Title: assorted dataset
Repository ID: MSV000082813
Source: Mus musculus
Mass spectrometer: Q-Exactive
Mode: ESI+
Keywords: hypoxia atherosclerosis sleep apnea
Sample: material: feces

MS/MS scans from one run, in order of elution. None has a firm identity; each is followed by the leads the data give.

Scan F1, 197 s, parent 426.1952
93.0702  4% C7H9+; 97.1014  5% C7H13+; 109.1017  5% C8H13+; 125.0967  6% C8H13O+; 126.0225  15% C2H8NO3S+; 149.0966  8% C10H13O+; 165.0915  100% C10H13O2+; 166.0948  12%; 177.0917  8% C11H13O2+; 189.0918  8% C12H13O2+; 191.1073  5% C12H15O2+; 203.1077  20% C13H15O2+; 205.1230  8% C13H17O2+; 208.0645  8% C7H14NO4S+; 273.1489  4% C17H21O3+; 273.1849  5% C18H25O2+; 283.1699  14% C19H23O2+; 301.1804  27% C19H25O3+; 302.1839  6%; 426.1950  9% C21H32NO6S+ (precursor)
What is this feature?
Likely formula C21H31NO6S ([M+H]+, ion C21H32NO6S+).

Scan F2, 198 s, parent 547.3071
95.0857  10% C7H11+; 105.0702  9% C8H9+; 107.0858  6% C8H11+; 126.0225  100% C2H8NO3S+; 145.1017  7% C11H13+; 147.1174  8% C11H15+; 208.0645  13% C7H14NO4S+; 305.2270  8%; 323.2375  11%; 333.2220  8%; 351.2325  11%; 369.2431  10%; 387.2536  50% C24H35O4+; 388.2570  15%; 448.2523  15% C25H38NO4S+; 466.2627  11% C25H40NO5S+; 476.2472  17% C26H38NO5S+; 477.2509  6%; 494.2580  22% C26H40NO6S+; 495.2613  8%; 512.2701  51% C26H42NO7S+; 513.2733  17%
Which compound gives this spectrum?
Best ion formula, uncertain: C26H47N2O8S+. Another ion of the same compound would help confirm this.

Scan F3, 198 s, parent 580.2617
70.0656  17% C4H8N+; 86.0967  62% C5H12N+; 95.0858  17% C7H11+; 107.0860  19% C8H11+; 109.1015  15% C8H13+; 121.1017  14% C9H13+; 126.0225  100% C2H8NO3S+; 133.1017  13% C10H13+; 135.1174  26% C10H15+; 147.1175  19% C11H15+; 149.1330  12% C11H17+; 159.1170  17% C12H15+; 161.1329  18% C12H17+; 180.1025  23% C10H14NO2+; 208.0646  16% C7H14NO4S+; 211.1486  11% C16H19+; 215.1797  19% C16H23+; 229.1593  14% C16H21O+; 321.2588  14% C24H33+; 339.2691  27% C24H35O+; 464.2837  64%; 465.2878  21%
What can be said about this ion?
Likely formula C26H45NO9S2 ([M+H]+, ion C26H46NO9S2+). Class: Steroids and steroid derivatives.
Possible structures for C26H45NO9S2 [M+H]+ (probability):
  0.10 taurodeoxycholic acid 3-sulfate, CC(CCC(=O)NCCS(=O)(=O)O)C1CCC2C3CCC4CC(OS(=O)(=O)O)CCC4(C)C3CC(O)C12C
  0.90 other

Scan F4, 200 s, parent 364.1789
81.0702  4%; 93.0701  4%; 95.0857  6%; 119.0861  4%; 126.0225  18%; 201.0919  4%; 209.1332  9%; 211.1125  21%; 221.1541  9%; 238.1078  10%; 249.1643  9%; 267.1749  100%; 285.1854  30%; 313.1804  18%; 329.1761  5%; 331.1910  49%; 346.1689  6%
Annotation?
Best ion formula, uncertain: C16H30NO6S+. A better scan would help confirm this. Some main peaks are unassigned, so the spectrum may be mixed.

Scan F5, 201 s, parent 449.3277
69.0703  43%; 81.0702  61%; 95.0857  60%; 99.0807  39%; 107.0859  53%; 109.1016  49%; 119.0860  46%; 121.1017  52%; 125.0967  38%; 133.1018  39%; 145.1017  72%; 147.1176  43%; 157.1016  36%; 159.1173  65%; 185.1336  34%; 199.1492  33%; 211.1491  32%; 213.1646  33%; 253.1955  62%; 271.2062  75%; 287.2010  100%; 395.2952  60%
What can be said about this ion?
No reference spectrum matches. Tentative formulas, best first: C28H41N4O+ 0.21. Neutral losses: 3 H2O to 395.2952. By mass alone: 159.1173 C12H15+, 157.1016 C12H13+, 147.1176 C11H15+, 145.1017 C11H13+, 133.1018 C10H13+, 125.0967 C8H13O+, 121.1017 C9H13+, 119.0860 C9H11+, 109.1016 C8H13+, 107.0859 C8H11+, 99.0807 C6H11O+, 95.0857 C7H11+, 81.0702 C6H9+, 69.0703 C5H9+.

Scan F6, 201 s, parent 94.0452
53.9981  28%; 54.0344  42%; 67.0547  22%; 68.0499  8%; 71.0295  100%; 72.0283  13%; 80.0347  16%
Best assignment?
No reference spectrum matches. No confident formula.

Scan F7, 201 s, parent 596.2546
85.0650  6% C5H9O+; 107.0858  6% C8H11+; 126.0225  100% C2H8NO3S+; 128.0182  6%; 159.1171  7% C12H15+; 199.1491  8% C15H19+; 208.0646  14% C7H14NO4S+; 209.1332  12% C16H17+; 213.1645  8% C16H21+; 227.1434  12% C16H19O+; 227.1799  7% C17H23+; 319.2427  16% C24H31+; 337.2533  36% C24H33O+; 338.2567  12%; 345.1807  16%; 346.1812  9%; 355.2639  7% C24H35O2+; 462.2682  41%; 463.2713  16%; 470.2649  6%; 480.2788  21%; 481.2821  16% C26H41O8+
What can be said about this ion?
Likely formula C26H45NO10S2 ([M+H]+, ion C26H46NO10S2+).
Possible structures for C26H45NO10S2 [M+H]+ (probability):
  0.16 3-Sulfocholyltaurine, CC(CCC(=O)NCCS(=O)(=O)O)C1CCC2C3C(O)CC4CC(OS(=O)(=O)O)CCC4(C)C3CC(O)C12C
  0.84 other

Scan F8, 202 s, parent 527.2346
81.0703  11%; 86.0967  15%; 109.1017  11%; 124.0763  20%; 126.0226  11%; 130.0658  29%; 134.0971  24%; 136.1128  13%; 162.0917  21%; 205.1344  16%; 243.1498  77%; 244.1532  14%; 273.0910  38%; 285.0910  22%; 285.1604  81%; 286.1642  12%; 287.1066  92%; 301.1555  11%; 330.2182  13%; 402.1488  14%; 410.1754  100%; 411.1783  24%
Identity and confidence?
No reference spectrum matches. No confident formula. By mass alone: 136.1128 C9H14N+, 134.0971 C9H12N+, 130.0658 C9H8N+, 124.0763 C7H10NO+, 109.1017 C8H13+, 86.0967 C5H12N+, 81.0703 C6H9+.

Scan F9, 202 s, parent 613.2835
107.0858  5% C8H11+; 126.0225  61% C2H8NO3S+; 159.1171  11% C12H15+; 185.1332  5% C14H17+; 199.1491  10% C15H19+; 208.0645  18% C7H14NO4S+; 209.1332  21%; 211.1488  6% C16H19+; 213.1645  10% C16H21+; 227.1434  21% C16H19O+; 227.1798  9% C17H23+; 241.1954  6% C18H25+; 319.2426  28%; 320.2460  8%; 337.2532  58%; 338.2564  15%; 462.2682  100%; 463.2716  33%; 480.2788  31%; 481.2823  10%; 498.2893  14%; 499.2926  5%
Best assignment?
Composition C26H49N2O10S2+; not identified further. Class: Steroids and steroid derivatives.

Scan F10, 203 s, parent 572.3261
86.0967  23% C5H12N+; 95.0858  19% C7H11+; 107.0858  18% C8H11+; 109.1015  16% C8H13+; 121.0653  13% C8H9O+; 121.1018  13% C9H13+; 123.0446  13% C7H7O2+; 126.0225  100% C2H8NO3S+; 145.1018  12% C11H13+; 147.1174  15% C11H15+; 149.0602  12% C9H9O2+; 159.1171  23% C12H15+; 167.0708  13% C9H11O3+; 180.1024  25% C10H14NO2+; 185.1332  13% C14H17+; 187.1491  12% C14H19+; 206.0821  16% C11H12NO3+; 236.0594  30% C8H14NO5S+; 319.2417  17%; 411.2897  14% C27H39O3+; 500.2838  18% C29H42NO4S+; 518.2945  16% C29H44NO5S+
Which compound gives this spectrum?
Likely formula C29H49NO8S ([M+H]+, ion C29H50NO8S+). Class: Steroids and steroid derivatives.

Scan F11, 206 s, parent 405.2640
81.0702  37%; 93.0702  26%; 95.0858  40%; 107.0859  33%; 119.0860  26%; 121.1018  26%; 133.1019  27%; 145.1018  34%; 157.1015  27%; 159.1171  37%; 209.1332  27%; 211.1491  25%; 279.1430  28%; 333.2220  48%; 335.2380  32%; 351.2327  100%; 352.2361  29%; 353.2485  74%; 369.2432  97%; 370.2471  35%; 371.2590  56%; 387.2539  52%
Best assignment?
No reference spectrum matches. No confident formula. Neutral losses: H2O to 387.2539, 2 H2O to 369.2432, 3 H2O to 351.2327. By mass alone: 159.1171 C12H15+, 157.1015 C12H13+, 145.1018 C11H13+, 133.1019 C10H13+, 121.1018 C9H13+, 119.0860 C9H11+, 107.0859 C8H11+, 95.0858 C7H11+, 93.0702 C7H9+, 81.0702 C6H9+.

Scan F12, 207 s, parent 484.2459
81.0702  6% C6H9+; 83.0858  6% C6H11+; 95.0857  6% C7H11+; 103.0393  18% C4H7O3+; 107.0858  7% C8H11+; 126.0225  19%; 126.0919  7% C7H12NO+; 128.0183  8%; 133.1017  5% C10H13+; 135.1175  6% C10H15+; 152.0710  7% C8H10NO2+; 161.1329  6% C12H17+; 180.1027  6% C10H14NO2+; 271.1447  8% C16H19N2O2+; 290.2121  7% C18H28NO2+; 331.1659  22% C18H23N2O4+; 332.1687  7%; 359.1608  100% C19H23N2O5+; 360.1641  34%; 361.1662  8%; 465.2873  10%; 466.2857  7%
Which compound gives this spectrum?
Composition C26H34N3O6+; not identified further. Class: Tetrapyrroles and derivatives. A better scan would help confirm this.

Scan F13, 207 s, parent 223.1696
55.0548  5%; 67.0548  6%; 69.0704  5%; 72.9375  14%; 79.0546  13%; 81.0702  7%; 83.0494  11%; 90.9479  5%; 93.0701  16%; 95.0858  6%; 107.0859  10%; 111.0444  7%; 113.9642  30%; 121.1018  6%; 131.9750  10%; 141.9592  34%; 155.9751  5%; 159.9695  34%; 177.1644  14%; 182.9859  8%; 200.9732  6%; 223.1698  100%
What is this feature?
Composition C14H23O2+; not identified further. A better scan would help confirm this.

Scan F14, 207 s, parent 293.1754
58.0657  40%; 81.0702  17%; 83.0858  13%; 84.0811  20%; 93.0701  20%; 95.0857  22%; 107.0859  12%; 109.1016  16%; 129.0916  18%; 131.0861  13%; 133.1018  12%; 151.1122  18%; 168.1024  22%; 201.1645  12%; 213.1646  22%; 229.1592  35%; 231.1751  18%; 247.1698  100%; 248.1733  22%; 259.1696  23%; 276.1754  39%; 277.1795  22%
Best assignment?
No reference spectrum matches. No confident formula. Neutral losses: CH2O2 to 247.1698, CH2O2 + H2O to 229.1592. By mass alone: 151.1122 C10H15O+, 133.1018 C10H13+, 131.0861 C10H11+, 129.0916 C7H13O2+, 109.1016 C8H13+, 107.0859 C8H11+, 95.0857 C7H11+, 93.0701 C7H9+, 84.0811 C5H10N+, 83.0858 C6H11+, 81.0702 C6H9+, 58.0657 C3H8N+.

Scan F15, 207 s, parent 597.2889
95.0857  4% C7H11+; 107.0858  5% C8H11+; 121.1016  5% C9H13+; 126.0225  57% C2H8NO3S+; 133.1018  5% C10H13+; 135.1174  7% C10H15+; 147.1174  7% C11H15+; 149.1329  8% C11H17+; 161.1328  10% C12H17+; 175.1487  10% C13H19+; 177.1279  5% C12H17O+; 189.1645  7% C14H21+; 201.1647  20% C15H21+; 208.0645  18% C7H14NO4S+; 215.1798  15% C16H23+; 321.2582  9%; 339.2689  16% C24H35O+; 340.2722  4%; 464.2838  100%; 465.2869  33%; 466.2852  4% C22H44NO7S+; 482.2945  7%
What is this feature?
Composition C26H49N2O9S2+; not identified further. Class: Steroids and steroid derivatives.
